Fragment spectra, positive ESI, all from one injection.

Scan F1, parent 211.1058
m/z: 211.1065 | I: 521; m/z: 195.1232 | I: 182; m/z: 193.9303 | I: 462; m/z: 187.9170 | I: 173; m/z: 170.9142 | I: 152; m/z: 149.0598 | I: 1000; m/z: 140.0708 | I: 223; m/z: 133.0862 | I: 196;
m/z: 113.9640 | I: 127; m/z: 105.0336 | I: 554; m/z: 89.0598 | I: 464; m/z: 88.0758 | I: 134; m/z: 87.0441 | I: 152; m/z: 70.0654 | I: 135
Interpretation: Tentative composition C8H16N2NaO3+. The call may need more than this one scan. It comes off at 0.6 min.

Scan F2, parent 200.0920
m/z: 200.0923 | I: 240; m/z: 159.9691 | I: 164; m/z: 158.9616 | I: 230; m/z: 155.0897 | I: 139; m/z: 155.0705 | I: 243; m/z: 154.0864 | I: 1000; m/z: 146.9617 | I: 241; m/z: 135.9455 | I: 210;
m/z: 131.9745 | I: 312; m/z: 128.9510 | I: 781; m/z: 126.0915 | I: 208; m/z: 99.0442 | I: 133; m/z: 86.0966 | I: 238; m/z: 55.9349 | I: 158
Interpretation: The ion is C9H14NO4+. A better scan would help confirm this. Some main peaks are unassigned, so the spectrum may be mixed. It comes off at 0.6 min.

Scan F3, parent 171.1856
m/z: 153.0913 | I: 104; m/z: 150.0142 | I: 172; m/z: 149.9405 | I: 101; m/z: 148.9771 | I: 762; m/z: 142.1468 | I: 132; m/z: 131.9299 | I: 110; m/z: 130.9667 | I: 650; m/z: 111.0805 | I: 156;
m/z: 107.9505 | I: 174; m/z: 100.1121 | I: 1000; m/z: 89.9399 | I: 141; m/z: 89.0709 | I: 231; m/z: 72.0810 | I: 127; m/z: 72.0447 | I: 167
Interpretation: The ion is C10H23N2+. A better scan would help confirm this. Some main peaks are unassigned, so the spectrum may be mixed. It comes off at 0.7 min.

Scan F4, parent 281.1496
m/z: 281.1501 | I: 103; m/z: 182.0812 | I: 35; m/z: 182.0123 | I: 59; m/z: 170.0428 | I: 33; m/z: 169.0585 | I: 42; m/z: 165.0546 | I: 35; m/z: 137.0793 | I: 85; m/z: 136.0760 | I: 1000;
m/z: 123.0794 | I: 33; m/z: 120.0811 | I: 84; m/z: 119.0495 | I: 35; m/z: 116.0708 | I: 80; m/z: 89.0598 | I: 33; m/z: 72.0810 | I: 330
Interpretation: Tentatively Val-Tyr, CC(C)C(N)C(=O)NC(Cc1ccc(O)cc1)C(=O)O or a related isomer (C14H20N2O4, [M+H]+). Likely class: Carboxylic acids and derivatives. It comes off at 0.6 min.
Assigned peaks: 72.0810 = C4H10N+; 116.0708 = C5H10NO2+ loss of C9H11NO2; 120.0811 = C8H10N+ loss of C6H11NO4; 136.0760 = C8H10NO+ loss of C6H11NO3; 281.1501 = precursor
Possible structures for C14H20N2O4 [M+H]+ (probability): Val-Tyr, CC(C)C(N)C(=O)NC(Cc1ccc(O)cc1)C(=O)O 0.21; Tyrosyl-Valine, CC(C)C(NC(=O)C(N)Cc1ccc(O)cc1)C(=O)O 0.05; none of these 0.74

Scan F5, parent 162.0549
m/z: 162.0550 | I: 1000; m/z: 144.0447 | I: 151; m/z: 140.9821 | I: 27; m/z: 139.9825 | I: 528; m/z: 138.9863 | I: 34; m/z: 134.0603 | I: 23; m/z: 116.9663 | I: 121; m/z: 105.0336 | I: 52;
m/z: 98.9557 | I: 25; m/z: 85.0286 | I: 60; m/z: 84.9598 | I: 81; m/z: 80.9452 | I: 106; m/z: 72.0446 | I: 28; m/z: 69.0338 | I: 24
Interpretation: Tentative composition C9H8NO2+. It comes off at 0.8 min.

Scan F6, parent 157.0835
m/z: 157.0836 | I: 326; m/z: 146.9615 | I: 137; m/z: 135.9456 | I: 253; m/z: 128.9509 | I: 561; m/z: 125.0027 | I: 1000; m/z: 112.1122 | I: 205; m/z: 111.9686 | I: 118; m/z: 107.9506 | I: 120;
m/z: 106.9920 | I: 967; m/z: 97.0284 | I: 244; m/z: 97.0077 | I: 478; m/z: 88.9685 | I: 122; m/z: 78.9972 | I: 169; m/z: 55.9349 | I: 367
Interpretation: Tentative composition C6H14NaO3+. A better scan would help confirm this. Some main peaks are unassigned, so the spectrum may be mixed. It comes off at 0.6 min.

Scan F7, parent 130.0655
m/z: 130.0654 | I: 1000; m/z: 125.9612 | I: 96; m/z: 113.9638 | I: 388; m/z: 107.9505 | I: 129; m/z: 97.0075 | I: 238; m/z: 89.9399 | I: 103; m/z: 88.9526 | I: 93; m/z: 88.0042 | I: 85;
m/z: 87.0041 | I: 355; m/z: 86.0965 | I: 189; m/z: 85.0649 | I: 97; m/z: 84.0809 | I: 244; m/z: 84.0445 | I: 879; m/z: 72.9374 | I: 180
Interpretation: Tentative composition C9H8N+. Possibly formed in the source. Some main peaks are unassigned, so the spectrum may be mixed. It comes off at 0.7 min.

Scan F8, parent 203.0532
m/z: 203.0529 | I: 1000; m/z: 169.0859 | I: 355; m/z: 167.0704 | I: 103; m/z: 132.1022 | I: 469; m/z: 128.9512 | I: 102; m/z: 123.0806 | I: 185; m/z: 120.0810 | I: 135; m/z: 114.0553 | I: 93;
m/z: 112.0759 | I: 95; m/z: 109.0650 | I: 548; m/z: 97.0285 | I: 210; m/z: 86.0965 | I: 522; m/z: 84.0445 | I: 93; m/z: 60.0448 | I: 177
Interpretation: Fragments with one fitting formula: 97.0285 C5H5O2+, 84.0445 C4H6NO+, 60.0448 C2H6NO+. It comes off at 0.7 min.

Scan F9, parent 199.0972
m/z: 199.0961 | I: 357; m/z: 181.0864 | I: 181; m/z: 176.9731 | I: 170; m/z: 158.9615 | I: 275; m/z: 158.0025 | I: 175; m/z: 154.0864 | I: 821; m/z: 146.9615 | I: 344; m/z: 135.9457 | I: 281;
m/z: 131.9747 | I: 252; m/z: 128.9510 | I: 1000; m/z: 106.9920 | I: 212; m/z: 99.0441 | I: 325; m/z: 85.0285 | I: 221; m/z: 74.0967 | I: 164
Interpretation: The ion is C10H15O4+. A better scan would help confirm this. Some main peaks are unassigned, so the spectrum may be mixed. It comes off at 0.7 min.

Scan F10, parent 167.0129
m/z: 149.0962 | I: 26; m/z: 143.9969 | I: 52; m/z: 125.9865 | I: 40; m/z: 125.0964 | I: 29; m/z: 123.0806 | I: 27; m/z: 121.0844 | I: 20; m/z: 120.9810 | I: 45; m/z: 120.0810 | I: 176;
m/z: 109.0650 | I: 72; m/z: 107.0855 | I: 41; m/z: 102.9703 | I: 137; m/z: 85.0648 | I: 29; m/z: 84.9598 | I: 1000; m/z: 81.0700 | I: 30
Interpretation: Probably not a sample metabolite as such: calcium adduct ion, CaC5H7N2O2+. It comes off at 0.7 min.

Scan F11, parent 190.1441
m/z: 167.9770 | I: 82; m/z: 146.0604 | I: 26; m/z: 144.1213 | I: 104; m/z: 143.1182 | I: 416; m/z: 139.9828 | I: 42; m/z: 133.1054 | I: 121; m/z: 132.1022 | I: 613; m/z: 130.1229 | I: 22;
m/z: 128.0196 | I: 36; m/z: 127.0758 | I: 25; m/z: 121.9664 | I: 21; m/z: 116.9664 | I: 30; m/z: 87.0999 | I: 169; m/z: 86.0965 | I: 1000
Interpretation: Ion C9H20NO3+, likely [M+H]+ of C9H19NO3; structure open. Likely class: Carboxylic acids and derivatives. It comes off at 0.7 min.
Assigned peaks: 86.0965 = C5H12N+ loss of C4H8O3; 132.1022 = C6H14NO2+ loss of C3H6O
Possible structures for C9H19NO3 [M+H]+ (probability): CC(C)CC(NC(C)CO)C(=O)O 0.19; CCC(C)C(NC(C)CO)C(=O)O 0.14; none of these 0.67

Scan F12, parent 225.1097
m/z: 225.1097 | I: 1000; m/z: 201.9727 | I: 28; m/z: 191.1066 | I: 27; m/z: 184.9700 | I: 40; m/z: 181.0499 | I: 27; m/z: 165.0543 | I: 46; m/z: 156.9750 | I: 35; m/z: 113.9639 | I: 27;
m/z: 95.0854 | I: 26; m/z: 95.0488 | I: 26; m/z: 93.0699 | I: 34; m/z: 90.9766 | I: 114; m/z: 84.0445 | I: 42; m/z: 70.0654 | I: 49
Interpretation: Fragments with one fitting formula: 95.0854 C7H11+, 70.0654 C4H8N+. It comes off at 0.7 min.

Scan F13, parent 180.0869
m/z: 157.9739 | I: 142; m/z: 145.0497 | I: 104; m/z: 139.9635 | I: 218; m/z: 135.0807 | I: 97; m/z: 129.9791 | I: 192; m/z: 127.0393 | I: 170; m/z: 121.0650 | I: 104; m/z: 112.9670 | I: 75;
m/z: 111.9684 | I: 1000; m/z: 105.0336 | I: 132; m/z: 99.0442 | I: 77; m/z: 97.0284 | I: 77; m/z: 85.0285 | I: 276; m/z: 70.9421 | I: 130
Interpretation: Ion C6H14NO5+, likely [M+NH4]+ of C6H10O5; structure open. Some main peaks are unassigned, so the spectrum may be mixed. It comes off at 0.7 min.

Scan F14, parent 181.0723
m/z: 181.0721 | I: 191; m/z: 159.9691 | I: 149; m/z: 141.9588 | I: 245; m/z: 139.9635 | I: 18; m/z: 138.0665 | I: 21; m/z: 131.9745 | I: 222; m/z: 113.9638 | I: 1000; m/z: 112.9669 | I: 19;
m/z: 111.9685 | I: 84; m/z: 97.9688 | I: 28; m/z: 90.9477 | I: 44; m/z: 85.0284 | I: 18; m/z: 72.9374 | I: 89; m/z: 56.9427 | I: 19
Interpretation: The ion is C7H9N4O2+. A better scan would help confirm this. Some main peaks are unassigned, so the spectrum may be mixed. It comes off at 0.7 min.

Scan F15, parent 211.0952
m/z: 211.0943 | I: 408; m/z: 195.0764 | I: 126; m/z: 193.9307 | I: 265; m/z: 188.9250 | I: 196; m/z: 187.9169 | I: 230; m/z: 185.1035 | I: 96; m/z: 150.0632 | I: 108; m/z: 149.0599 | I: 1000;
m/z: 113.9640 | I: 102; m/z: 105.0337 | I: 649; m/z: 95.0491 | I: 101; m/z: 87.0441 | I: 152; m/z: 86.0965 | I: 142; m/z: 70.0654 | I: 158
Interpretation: Fragments with one fitting formula: 95.0491 C6H7O+, 87.0441 C4H7O2+, 70.0654 C4H8N+. It comes off at 0.7 min.
